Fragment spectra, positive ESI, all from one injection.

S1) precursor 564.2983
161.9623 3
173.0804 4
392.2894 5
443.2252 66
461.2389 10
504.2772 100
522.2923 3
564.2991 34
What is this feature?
Precursor loses C2H4O2 to 504.2772. Tentative formulas, best first: C28H47NNaO7S+ (87% of fragment height). tR 2.9 min.

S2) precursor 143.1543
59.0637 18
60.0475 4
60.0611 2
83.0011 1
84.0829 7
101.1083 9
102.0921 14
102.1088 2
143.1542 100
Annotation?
Precursor loses C3H6 to 101.1083. Best ion formula, uncertain: C8H19N2+. The call may need more than this one scan. tR 3.0 min.

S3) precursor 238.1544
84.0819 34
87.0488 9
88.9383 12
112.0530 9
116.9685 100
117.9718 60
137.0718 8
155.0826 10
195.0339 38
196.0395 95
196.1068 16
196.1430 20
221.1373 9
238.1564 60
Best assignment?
Precursor loses C2H2O to 196.1430, C3H6 to 196.1068. Low-mass fragments fit 84.0819 C5H10N+. Often a marker: 84.0819 (lysine or pipecolate immonium); isomers are possible. tR 2.9 min.

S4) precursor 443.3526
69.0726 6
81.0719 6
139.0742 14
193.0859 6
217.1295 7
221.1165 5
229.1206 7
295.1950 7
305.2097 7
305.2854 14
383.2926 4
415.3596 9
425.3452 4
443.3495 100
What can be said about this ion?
Assigned ions: 425.3452 C29H45O2+, 415.3596 C28H47O2+, 305.2854 C21H37O+, 305.2097 C19H29O3+, 221.1165 C13H17O3+, 193.0859 C11H13O3+. The ion is C29H47O3+. tR 2.2 min.

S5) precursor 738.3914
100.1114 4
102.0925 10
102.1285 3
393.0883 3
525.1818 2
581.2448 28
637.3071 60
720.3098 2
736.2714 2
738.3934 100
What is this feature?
Low-mass fragments fit 102.0925 C5H12NO+, 100.1114 C6H14N+. Tentative formulas, best first: C34H60NO16+ (83% of fragment height). tR 2.7 min.

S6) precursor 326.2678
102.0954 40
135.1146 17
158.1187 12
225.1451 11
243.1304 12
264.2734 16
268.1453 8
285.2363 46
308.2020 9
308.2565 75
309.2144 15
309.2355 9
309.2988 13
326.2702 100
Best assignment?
Precursor loses H2O to 308.2565. Best ion formula, uncertain: C19H36NO3+. A better scan would help confirm this. tR 2.3 min.

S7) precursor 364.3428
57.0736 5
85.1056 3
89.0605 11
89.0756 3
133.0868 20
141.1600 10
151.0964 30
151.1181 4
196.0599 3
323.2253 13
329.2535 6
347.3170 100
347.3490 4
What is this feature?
Precursor loses NH3 to 347.3170. Assigned ions: 347.3170 C20H43O4+, 151.0964 C6H15O4+. Tentatively 2-[2-(2-tetradecoxyethoxy)ethoxy]ethanol, CCCCCCCCCCCCCCOCCOCCOCCO or a related isomer (C20H42O4, [M+NH4]+). Class: Organooxygen compounds. Estimated probability 0.52. tR 2.8 min.
Candidates for C20H42O4 [M+NH4]+, with the chance of each: 0.39 2-[2-(2-tetradecoxyethoxy)ethoxy]ethanol, CCCCCCCCCCCCCCOCCOCCOCCO; 0.61 other

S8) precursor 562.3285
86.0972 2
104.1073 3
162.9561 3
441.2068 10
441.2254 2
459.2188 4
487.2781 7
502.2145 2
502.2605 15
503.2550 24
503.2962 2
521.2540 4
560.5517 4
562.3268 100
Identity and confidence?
Precursor loses C3H9N to 503.2550. Low-mass fragments fit 104.1073 C5H14NO+, 86.0972 C5H12N+. tR 2.3 min.

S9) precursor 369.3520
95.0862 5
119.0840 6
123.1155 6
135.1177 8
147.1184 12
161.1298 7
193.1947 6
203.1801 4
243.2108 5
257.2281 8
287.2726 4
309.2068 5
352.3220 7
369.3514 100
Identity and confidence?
Fragment formulas: 257.2281 C19H29+, 135.1177 C10H15+. The ion is C27H45+. tR 3.0 min.

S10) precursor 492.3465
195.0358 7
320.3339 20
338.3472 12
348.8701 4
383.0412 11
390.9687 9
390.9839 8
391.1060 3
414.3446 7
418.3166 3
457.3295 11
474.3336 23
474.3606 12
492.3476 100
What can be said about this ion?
Precursor loses H2O to 474.3336. The ion is C25H51NO6P+. A better scan would help confirm this. tR 3.0 min.

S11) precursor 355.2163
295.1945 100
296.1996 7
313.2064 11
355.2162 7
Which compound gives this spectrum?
Precursor loses C2H2O to 313.2064, C2H4O2 to 295.1945. tR 2.2 min.

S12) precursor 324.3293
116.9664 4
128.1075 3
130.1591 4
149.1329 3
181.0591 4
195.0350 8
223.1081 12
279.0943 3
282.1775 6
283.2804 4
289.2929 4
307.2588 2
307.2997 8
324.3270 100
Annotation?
Precursor loses H2O + NH3 to 289.2929. tR 2.8 min.

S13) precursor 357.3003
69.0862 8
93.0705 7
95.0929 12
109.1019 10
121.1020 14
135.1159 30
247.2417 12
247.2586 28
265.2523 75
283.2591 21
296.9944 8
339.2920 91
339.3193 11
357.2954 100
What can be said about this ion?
Low-mass fragments fit 121.1020 C9H13+, 109.1019 C8H13+, 93.0705 C7H9+. tR 2.8 min.

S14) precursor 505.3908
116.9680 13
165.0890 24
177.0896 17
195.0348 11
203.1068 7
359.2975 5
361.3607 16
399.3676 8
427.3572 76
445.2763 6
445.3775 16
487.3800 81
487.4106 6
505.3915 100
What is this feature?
Precursor loses H2O to 487.3800. Best ion formula, uncertain: C31H53O5+. A better scan would help confirm this. Estimated probability 0.71. tR 3.0 min.

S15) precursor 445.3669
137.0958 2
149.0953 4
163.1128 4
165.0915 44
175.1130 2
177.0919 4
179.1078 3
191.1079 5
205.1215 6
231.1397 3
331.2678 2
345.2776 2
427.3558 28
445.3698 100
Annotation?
Precursor loses H2O to 427.3558. Assigned ions: 427.3558 C29H47O2+, 165.0915 C10H13O2+. Likely formula C29H48O3 ([M+H]+, ion C29H49O3+). Class: Prenol lipids. Estimated probability 0.71. tR 2.6 min.
Candidates for C29H48O3 [M+H]+, with the chance of each: 0.09 Cc1c(C)c2c(c(C)c1O)CC(=O)C(C)(CCCC(C)CCCC(C)CCCC(C)C)O2; 0.07 Cc1c(C)c2c(c(C)c1O)CCC(C)(CCCC(C)CCCC(C)CCCC1(C)CO1)O2 (in silico); 0.03 Cc1c(C)c2c(c(C)c1O)CCC(C)(CCCC(C)CCCC(C)CCC1OC1(C)C)O2 (in silico); 0.81 other

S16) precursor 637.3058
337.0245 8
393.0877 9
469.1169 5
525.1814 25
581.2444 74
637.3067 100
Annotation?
Precursor loses C4H8 to 581.2444. Best ion formula, uncertain: C33H51O8P2+. This ion alone may not settle the call. Estimated probability 0.73. tR 2.6 min.

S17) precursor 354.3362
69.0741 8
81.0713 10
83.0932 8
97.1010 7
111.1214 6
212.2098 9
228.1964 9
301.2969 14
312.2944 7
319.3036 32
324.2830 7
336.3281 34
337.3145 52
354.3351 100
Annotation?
Best ion formula, uncertain: C22H44NO2+. A better scan would help confirm this. tR 2.6 min.

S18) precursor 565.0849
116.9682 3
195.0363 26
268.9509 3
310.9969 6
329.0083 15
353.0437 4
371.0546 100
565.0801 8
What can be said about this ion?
Tentative formulas, best first: C16H27N2O16P2+ (94% of fragment height). tR 2.9 min.

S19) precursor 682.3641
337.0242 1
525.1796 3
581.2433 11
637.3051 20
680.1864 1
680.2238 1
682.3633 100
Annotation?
Precursor loses C2H7N to 637.3051. Tentative formulas, best first: C31H56NO15+ (87% of fragment height). tR 2.6 min.

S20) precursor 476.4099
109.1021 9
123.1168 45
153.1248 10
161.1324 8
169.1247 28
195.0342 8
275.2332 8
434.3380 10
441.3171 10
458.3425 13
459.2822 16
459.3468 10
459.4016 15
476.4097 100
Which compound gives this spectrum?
Fragment formulas: 161.1324 C12H17+, 123.1168 C9H15+, 109.1021 C8H13+. Best ion formula, uncertain: C30H54NO3+. tR 3.0 min.

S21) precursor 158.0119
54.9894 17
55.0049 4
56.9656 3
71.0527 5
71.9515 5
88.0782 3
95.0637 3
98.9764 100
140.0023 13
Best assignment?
Likely inorganic or metal-containing ion. Estimated probability 0.80. tR 3.0 min.

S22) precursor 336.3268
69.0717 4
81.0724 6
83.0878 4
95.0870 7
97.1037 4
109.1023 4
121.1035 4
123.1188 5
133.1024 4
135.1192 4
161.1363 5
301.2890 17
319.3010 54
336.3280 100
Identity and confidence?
Precursor loses NH3 to 319.3010, H2O + NH3 to 301.2890. The ion is C22H42NO+. A better scan would help confirm this. Estimated probability 0.95. tR 2.7 min.

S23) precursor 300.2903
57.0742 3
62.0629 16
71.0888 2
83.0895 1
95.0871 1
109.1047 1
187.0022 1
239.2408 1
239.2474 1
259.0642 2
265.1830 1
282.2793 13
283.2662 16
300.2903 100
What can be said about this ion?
Precursor loses H2O to 282.2793. Best ion formula, uncertain: C18H38NO2+. A better scan would help confirm this. tR 2.3 min.

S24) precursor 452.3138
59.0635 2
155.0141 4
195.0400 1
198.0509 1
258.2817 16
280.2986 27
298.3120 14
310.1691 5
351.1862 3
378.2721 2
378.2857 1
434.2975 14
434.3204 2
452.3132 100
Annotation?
Best ion formula, uncertain: C22H47NO6P+. A better scan would help confirm this. tR 2.3 min.

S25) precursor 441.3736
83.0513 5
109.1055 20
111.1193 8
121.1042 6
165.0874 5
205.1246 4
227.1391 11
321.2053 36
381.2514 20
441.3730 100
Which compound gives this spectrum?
Best ion formula, uncertain: C30H49O2+. A better scan would help confirm this. tR 2.8 min.

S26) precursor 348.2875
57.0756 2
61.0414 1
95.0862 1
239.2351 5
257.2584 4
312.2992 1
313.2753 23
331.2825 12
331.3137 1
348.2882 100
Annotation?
Tentatively the lipid NAE 18:1 (C20H39NO2, [M+Na]+). This ion alone may not settle the call. Estimated probability 0.53. tR 2.6 min.

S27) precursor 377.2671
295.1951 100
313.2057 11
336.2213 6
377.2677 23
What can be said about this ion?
The ion is C21H38NaO4+. This ion alone may not settle the call. Much of the strong signal is not assigned to this ion. tR 2.3 min.

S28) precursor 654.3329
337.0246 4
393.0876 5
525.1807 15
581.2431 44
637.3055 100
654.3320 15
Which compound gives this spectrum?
Precursor loses NH3 to 637.3055. Main product ions: 637.3055 C33H51O8P2+, 581.2431 C29H43O8P2+, 525.1807 C25H35O8P2+. [M+NH4]+ of C33H50O8P2; best candidate, uncertain: CC(C)(C)c1ccc(OP2(=O)OCC3(CO2)COP(=O)(Oc2ccc(C(C)(C)C)cc2C(C)(C)C)OC3)c(C(C)(C)C)c1. Estimated probability 0.63. tR 2.6 min.
Candidates for C33H50O8P2 [M+NH4]+, with the chance of each: 0.63 CC(C)(C)c1ccc(OP2(=O)OCC3(CO2)COP(=O)(Oc2ccc(C(C)(C)C)cc2C(C)(C)C)OC3)c(C(C)(C)C)c1; 0.37 other

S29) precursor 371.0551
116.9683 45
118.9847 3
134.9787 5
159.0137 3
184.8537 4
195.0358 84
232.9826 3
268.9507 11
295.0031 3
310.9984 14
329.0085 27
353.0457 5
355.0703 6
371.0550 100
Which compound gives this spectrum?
Likely metal adduct ion. Estimated probability 0.78. tR 3.0 min.

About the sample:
Study organism: Homo sapiens/Rattus norvegicus
Study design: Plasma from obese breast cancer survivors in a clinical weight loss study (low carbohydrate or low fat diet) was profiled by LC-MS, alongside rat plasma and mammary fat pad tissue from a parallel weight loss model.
Method: QTOF positive mode
Study: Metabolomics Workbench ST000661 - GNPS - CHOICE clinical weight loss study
